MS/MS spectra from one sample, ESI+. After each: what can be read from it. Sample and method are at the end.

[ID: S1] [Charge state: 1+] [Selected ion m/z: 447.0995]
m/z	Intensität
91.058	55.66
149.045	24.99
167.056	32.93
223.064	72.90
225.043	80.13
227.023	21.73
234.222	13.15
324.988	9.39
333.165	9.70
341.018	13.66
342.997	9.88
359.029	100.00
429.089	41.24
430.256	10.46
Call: Reads as siloxane background ion. It comes off at 10.2 min.

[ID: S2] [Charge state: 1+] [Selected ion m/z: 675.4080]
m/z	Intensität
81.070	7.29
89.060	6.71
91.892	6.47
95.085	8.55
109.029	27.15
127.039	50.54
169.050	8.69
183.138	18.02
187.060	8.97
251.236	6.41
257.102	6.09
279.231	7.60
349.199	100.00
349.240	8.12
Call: Ion formula probably C33H59N2O12+. This ion alone may not settle the call. It comes off at 10.2 min.

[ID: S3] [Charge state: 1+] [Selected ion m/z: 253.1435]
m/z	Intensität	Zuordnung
85.029	22.69	C4H5O2+
123.081	12.07	C8H11O+
133.101	46.29	C10H13+
137.060	24.87	C8H9O2+
147.117	18.43	C11H15+
153.055	77.15	C8H9O3+
165.055	58.40	C9H9O3+
175.112	23.24	C12H15O+
177.128	26.95	C12H17O+
193.122	37.74	C12H17O2+
197.081	13.64	C10H13O4+
203.107	16.59	C13H15O2+
207.102	12.01	C12H15O3+
221.118	100.00	C13H17O3+
Call: C14H21O4+; most likely C14H20O4 as [M+H]+. No structure assigned. It comes off at 10.2 min.

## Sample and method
Source given for the study: Ocean Environmental Samples
Mass spectrometer: Q Exactive
Method: Q Exactive LC-MS
Project: 220420 PlumesBlooms EnvMetabOrbi
